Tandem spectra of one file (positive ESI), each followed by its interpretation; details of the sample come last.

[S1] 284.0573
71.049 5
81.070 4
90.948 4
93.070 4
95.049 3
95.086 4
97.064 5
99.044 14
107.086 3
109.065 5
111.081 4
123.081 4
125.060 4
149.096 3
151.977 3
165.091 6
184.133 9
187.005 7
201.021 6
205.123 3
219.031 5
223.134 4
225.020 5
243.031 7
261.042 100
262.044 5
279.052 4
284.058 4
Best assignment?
By mass alone: 109.065 C7H9O+, 99.044 C5H7O2+, 71.049 C4H7O+. Formula: undetermined. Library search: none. It comes off at 195 s.

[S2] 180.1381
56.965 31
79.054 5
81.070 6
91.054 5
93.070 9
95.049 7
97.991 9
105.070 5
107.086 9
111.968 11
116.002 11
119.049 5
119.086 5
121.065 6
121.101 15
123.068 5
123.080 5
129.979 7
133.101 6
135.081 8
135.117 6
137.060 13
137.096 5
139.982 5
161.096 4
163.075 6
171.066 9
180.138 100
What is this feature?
Tentative composition C11H18NO+. It comes off at 169 s.

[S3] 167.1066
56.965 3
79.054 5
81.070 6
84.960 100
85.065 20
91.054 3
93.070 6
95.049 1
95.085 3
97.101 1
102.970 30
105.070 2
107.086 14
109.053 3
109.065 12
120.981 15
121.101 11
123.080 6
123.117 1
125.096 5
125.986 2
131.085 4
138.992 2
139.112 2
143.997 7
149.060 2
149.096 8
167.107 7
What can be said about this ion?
Likely formula C10H14O2 ([M+H]+, ion C10H15O2+). Some main peaks are unassigned, so the spectrum may be mixed. It comes off at 153 s.

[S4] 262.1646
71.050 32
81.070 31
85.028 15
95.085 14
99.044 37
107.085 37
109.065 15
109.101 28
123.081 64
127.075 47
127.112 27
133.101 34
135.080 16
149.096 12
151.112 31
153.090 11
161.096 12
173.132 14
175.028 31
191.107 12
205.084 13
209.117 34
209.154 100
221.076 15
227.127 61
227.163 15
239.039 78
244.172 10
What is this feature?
Tentative composition C12H24NO5+. Another ion of the same compound would help confirm this. It comes off at 160 s.
Peak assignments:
  71.050 C4H7O+
  81.070 C6H9+
  85.028 C4H5O2+
  95.085 C7H11+
  99.044 C5H7O2+
  107.085 C8H11+
  109.065 C7H9O+
  109.101 C8H13+
  123.081 C8H11O+
  127.075 C7H11O2+
  127.112 C8H15O+
  133.101 C10H13+
  135.080 C9H11O+
  149.096 C10H13O+
  151.112 C10H15O+
  153.090 C9H13O2+
  161.096 C11H13O+
  191.107 C12H15O2+ (loss of H9NO3)
  209.117 C12H17O3+ (loss of 2 H2O + NH3)
  227.127 C12H19O4+ (loss of H2O + NH3)

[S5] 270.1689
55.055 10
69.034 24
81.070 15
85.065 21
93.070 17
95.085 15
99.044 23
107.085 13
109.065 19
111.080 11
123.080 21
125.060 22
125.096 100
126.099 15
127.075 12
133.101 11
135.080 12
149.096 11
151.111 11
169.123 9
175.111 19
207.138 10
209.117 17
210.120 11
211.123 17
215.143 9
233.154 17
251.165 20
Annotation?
Tentative composition C14H24NO4+. It comes off at 189 s.
Peak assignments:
  55.055 C4H7+
  69.034 C4H5O+
  81.070 C6H9+
  85.065 C5H9O+
  93.070 C7H9+
  95.085 C7H11+
  99.044 C5H7O2+
  107.085 C8H11+
  109.065 C7H9O+
  111.080 C7H11O+
  123.080 C8H11O+
  125.060 C7H9O2+
  125.096 C8H13O+
  127.075 C7H11O2+
  133.101 C10H13+
  135.080 C9H11O+
  149.096 C10H13O+
  151.111 C10H15O+
  169.123 C10H17O2+
  175.111 C12H15O+ (loss of C2H9NO3)
  207.138 C13H19O2+ (loss of CH5NO2)
  209.117 C12H17O3+ (loss of C2H7NO)

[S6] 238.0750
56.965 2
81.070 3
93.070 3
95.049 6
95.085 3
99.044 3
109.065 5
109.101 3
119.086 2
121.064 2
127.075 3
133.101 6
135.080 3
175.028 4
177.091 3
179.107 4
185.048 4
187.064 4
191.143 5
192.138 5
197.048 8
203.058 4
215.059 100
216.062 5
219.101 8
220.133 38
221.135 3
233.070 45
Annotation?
Reads as metal adduct ion. It comes off at 161 s.

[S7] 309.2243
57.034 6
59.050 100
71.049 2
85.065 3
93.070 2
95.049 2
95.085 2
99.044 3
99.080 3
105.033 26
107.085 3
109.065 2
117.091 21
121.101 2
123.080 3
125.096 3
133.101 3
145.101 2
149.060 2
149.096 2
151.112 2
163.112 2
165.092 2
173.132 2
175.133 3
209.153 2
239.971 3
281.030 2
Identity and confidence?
By mass alone: 59.050 C3H7O+, 57.034 C3H5O+. Formula: undetermined. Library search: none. It comes off at 202 s.

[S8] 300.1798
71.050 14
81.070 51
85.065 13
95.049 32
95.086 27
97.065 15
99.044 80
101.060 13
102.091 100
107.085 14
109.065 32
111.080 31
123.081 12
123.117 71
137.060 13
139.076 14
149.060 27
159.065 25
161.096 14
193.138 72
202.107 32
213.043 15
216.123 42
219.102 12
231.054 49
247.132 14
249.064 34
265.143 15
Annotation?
Tentative composition C15H26NO5+. It comes off at 156 s.
Peak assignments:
  71.050 C4H7O+
  81.070 C6H9+
  85.065 C5H9O+
  95.049 C6H7O+
  95.086 C7H11+
  97.065 C6H9O+
  99.044 C5H7O2+
  101.060 C5H9O2+
  102.091 C5H12NO+
  107.085 C8H11+
  109.065 C7H9O+
  111.080 C7H11O+
  123.081 C8H11O+
  123.117 C9H15+
  137.060 C8H9O2+
  139.076 C8H11O2+
  149.060 C9H9O2+
  159.065 C7H11O4+
  161.096 C11H13O+
  202.107 C9H16NO4+ (loss of C6H10O)
  216.123 C10H18NO4+ (loss of C5H8O)
  219.102 C13H15O3+ (loss of C2H11NO2)
  247.132 C15H19O3+ (loss of 2 H2O + NH3)
  265.143 C15H21O4+ (loss of H2O + NH3)

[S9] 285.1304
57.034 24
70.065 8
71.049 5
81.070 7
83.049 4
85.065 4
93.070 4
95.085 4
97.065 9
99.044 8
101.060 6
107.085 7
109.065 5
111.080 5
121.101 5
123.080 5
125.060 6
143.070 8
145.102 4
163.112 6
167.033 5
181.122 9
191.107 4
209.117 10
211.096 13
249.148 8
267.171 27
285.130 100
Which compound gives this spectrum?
By mass alone: 145.102 C11H13+, 143.070 C7H11O3+, 123.080 C8H11O+, 121.101 C9H13+, 111.080 C7H11O+, 109.065 C7H9O+, 107.085 C8H11+, 101.060 C5H9O2+, 97.065 C6H9O+, 95.085 C7H11+, 93.070 C7H9+, 85.065 C5H9O+, 83.049 C5H7O+, 81.070 C6H9+, 71.049 C4H7O+, 70.065 C4H8N+, 57.034 C3H5O+. Formula: undetermined. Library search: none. It comes off at 180 s.

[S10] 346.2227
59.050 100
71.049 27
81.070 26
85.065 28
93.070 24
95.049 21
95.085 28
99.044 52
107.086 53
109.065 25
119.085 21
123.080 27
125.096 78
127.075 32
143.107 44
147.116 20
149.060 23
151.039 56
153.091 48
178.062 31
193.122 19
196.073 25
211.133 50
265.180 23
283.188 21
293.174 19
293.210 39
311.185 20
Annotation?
Likely formula C17H28O6 ([M+NH4]+, ion C17H32NO6+). It comes off at 211 s.
Peak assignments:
  59.050 C3H7O+
  71.049 C4H7O+
  81.070 C6H9+
  85.065 C5H9O+
  93.070 C7H9+
  95.049 C6H7O+
  95.085 C7H11+
  99.044 C5H7O2+
  107.086 C8H11+
  109.065 C7H9O+
  119.085 C9H11+
  123.080 C8H11O+
  125.096 C8H13O+
  127.075 C7H11O2+
  143.107 C8H15O2+
  147.116 C11H15+
  149.060 C9H9O2+
  151.039 C8H7O3+
  153.091 C9H13O2+
  178.062 C10H10O3+•
  211.133 C12H19O3+
  265.180 C16H25O3+ (loss of CH7NO3)
  293.174 C17H25O4+ (loss of 2 H2O + NH3)
  311.185 C17H27O5+ (loss of H2O + NH3)

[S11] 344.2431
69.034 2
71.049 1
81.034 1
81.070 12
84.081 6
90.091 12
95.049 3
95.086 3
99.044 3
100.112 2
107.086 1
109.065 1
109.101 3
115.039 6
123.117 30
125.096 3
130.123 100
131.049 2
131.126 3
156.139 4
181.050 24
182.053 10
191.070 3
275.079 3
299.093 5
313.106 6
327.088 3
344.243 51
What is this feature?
Likely formula C18H33NO5 ([M+H]+, ion C18H34NO5+). This scan alone may not settle the call. It comes off at 176 s.
Peak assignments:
  81.070 C6H9+
  84.081 C5H10N+
  90.091 C4H12NO+
  115.039 C5H7O3+
  123.117 C9H15+
  130.123 C7H16NO+
  156.139 C9H18NO+
  181.050 C9H9O4+
  344.243 C18H34NO5+ (precursor)

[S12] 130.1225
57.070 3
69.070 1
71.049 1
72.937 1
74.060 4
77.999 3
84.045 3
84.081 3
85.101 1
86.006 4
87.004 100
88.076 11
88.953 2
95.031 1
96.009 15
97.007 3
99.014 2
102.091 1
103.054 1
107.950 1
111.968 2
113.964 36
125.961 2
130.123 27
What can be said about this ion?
Likely formula C7H15NO ([M+H]+, ion C7H16NO+). Some main peaks are unassigned, so the spectrum may be mixed. It comes off at 196 s.

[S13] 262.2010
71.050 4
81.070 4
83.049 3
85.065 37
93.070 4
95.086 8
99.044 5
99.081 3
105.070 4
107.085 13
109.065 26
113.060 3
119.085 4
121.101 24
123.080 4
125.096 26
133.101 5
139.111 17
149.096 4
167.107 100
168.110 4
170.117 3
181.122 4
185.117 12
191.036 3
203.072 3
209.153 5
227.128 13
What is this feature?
Likely formula C13H24O4 ([M+NH4]+, ion C13H28NO4+). It comes off at 151 s.
Peak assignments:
  71.050 C4H7O+
  85.065 C5H9O+
  95.086 C7H11+
  99.044 C5H7O2+
  105.070 C8H9+
  107.085 C8H11+
  109.065 C7H9O+
  121.101 C9H13+
  125.096 C8H13O+
  133.101 C10H13+
  139.111 C9H15O+
  149.096 C10H13O+
  167.107 C10H15O2+ (loss of C3H13NO2)
  185.117 C10H17O3+ (loss of C3H11NO)
  209.153 C13H21O2+ (loss of 2 H2O + NH3)

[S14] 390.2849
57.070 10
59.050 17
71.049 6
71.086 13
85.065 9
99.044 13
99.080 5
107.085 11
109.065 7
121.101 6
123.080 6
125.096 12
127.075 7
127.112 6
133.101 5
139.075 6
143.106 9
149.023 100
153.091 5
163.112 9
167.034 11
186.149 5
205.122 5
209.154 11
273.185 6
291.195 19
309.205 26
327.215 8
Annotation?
By mass alone: 163.112 C11H15O+, 133.101 C10H13+, 127.075 C7H11O2+, 123.080 C8H11O+, 121.101 C9H13+, 109.065 C7H9O+, 107.085 C8H11+, 99.044 C5H7O2+, 85.065 C5H9O+, 71.086 C5H11+, 71.049 C4H7O+, 59.050 C3H7O+, 57.070 C4H9+. Formula: undetermined. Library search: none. It comes off at 208 s.

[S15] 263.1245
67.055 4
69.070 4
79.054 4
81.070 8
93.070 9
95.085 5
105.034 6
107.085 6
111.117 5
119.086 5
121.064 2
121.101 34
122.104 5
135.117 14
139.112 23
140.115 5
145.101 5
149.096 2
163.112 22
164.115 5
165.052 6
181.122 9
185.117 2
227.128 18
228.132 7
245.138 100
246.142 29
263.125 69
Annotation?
Tentative composition C13H20NaO4+. Another ion of the same compound would help confirm this. It comes off at 201 s.

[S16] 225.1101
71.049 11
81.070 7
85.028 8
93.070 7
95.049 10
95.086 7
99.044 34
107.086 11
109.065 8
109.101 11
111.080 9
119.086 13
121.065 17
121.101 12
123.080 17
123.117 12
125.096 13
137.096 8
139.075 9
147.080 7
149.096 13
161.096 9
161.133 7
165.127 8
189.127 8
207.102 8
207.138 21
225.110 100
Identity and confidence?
Tentative composition C10H18NaO4+. This spectrum alone may not be enough to confirm it. It comes off at 154 s.
Peak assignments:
  71.049 C4H7O+
  81.070 C6H9+
  85.028 C4H5O2+
  93.070 C7H9+
  95.049 C6H7O+
  95.086 C7H11+
  99.044 C5H7O2+
  107.086 C8H11+
  109.065 C7H9O+
  109.101 C8H13+
  111.080 C7H11O+
  119.086 C9H11+
  121.065 C8H9O+
  121.101 C9H13+
  123.080 C8H11O+
  123.117 C9H15+
  125.096 C8H13O+
  137.096 C9H13O+ (loss of CH5NaO3)
  139.075 C8H11O2+ (loss of C2H7NaO2)
  147.080 C10H11O+ (loss of H7NaO3)
  149.096 C10H13O+ (loss of H5NaO3)
  225.110 C10H18NaO4+ (precursor)

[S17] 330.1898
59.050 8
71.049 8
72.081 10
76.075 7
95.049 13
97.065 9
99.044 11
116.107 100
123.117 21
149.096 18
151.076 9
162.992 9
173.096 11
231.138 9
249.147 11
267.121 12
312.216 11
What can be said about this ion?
Candidate ion formulas, none certain: C16H28NO6+ (score 0.64, explains 85%). If C16H28NO6+: assigned ions: 267.121 C14H19O5+, 231.138 C15H19O2+, 173.096 C12H13O+, 151.076 C9H11O2+, 149.096 C10H13O+, 123.117 C9H15+, 116.107 C6H14NO+, 99.044 C5H7O2+, 97.065 C6H9O+, 95.049 C6H7O+, 76.075 C3H10NO+, 72.081 C4H10N+, 71.049 C4H7O+, 59.050 C3H7O+. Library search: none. It comes off at 147 s.

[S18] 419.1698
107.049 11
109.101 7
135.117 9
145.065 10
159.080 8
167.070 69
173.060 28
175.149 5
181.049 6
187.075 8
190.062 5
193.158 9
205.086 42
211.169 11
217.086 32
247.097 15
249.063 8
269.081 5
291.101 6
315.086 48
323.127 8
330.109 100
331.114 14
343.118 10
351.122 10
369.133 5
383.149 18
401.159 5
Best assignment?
Likely syringaresinol, COc1cc(C2OCC3C(c4cc(OC)c(O)c(OC)c4)OCC23)cc(OC)c1O or a close isomer (C22H26O8, [M+H]+). It comes off at 194 s.
Peak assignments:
  107.049 C7H7O+
  109.101 C8H13+
  135.117 C10H15+
  145.065 C10H9O+
  159.080 C11H11O+
  167.070 C9H11O3+
  173.060 C11H9O2+
  175.149 C13H19+
  181.049 C9H9O4+
  187.075 C12H11O2+
  193.158 C13H21O+
  205.086 C12H13O3+
  217.086 C13H13O3+
  247.097 C14H15O4+
  269.081 C16H13O4+
  291.101 C19H15O3+
  315.086 C17H15O6+
  323.127 C20H19O4+ (loss of C2H8O4)
  330.109 C18H18O6+•
  343.118 C19H19O6+ (loss of C3H8O2)
  351.122 C21H19O5+ (loss of CH8O3)
  369.133 C21H21O6+ (loss of CH6O2)
  383.149 C22H23O6+ (loss of 2 H2O)
  401.159 C22H25O7+ (loss of H2O)
Structure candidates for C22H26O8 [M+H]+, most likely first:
  syringaresinol, COc1cc(C2OCC3C(c4cc(OC)c(O)c(OC)c4)OCC23)cc(OC)c1O 0.33
  none of these 0.67

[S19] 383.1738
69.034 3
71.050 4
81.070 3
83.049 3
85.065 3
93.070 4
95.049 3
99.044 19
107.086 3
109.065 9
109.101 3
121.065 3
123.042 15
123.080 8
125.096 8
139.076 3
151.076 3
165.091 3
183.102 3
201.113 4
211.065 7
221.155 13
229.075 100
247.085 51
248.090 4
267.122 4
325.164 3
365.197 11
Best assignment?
By mass alone: 125.096 C8H13O+, 123.080 C8H11O+, 109.065 C7H9O+, 99.044 C5H7O2+. Formula: undetermined. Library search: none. It comes off at 208 s.

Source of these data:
MS platform: Q Exactive
Study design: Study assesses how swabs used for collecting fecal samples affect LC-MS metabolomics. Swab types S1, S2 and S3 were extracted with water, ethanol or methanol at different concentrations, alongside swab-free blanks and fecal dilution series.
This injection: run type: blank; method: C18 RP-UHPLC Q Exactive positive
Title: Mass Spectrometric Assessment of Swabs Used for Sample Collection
Tags: Swab, metabolomics, GNPS, feces
